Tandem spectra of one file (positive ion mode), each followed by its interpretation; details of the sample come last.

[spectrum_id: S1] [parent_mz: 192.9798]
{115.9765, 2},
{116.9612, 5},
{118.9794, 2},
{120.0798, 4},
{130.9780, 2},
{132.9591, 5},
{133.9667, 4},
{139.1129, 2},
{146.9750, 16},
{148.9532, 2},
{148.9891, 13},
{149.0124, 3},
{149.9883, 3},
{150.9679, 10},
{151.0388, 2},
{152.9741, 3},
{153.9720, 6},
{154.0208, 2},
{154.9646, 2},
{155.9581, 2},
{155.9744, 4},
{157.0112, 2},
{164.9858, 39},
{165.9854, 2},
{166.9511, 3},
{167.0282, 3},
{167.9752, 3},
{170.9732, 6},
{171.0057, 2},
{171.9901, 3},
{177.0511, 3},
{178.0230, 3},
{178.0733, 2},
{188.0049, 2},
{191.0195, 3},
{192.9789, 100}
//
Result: Ion formula probably C5H5O6S+. This scan alone may not settle the call. Elutes at 894 s.

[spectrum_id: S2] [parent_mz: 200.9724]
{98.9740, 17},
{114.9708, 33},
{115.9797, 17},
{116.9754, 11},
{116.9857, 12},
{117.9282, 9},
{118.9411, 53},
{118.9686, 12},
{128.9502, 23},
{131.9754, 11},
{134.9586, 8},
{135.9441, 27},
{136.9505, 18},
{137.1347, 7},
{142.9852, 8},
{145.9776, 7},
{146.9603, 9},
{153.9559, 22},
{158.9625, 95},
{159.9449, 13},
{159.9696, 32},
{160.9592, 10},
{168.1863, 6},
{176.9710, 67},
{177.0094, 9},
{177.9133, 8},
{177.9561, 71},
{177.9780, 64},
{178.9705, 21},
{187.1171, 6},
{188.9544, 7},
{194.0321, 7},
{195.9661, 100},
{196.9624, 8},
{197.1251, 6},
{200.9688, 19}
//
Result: Likely inorganic or metal-containing ion. Estimated probability 0.80. Elutes at 894 s.

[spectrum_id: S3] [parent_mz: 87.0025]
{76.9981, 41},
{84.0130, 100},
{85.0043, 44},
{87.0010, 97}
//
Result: Likely inorganic or metal-containing ion. This scan alone may not settle the call. Estimated probability 0.69. Elutes at 895 s.

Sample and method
Sample origin: Mus musculus
Mass spectrometer: maXis
Study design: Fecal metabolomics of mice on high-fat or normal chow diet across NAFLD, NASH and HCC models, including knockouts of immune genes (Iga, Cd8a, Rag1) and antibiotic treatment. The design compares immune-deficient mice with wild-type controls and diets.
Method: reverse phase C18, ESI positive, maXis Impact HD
Strain: C57Bl/6
Material: feces
Treatment: high-fat diet
Health: NASH, obesity, CD8KO
Extract: ethanol-water (9:1)
Genotype: Cd8a knockout
Time: 6 months
Antibiotics: none
Data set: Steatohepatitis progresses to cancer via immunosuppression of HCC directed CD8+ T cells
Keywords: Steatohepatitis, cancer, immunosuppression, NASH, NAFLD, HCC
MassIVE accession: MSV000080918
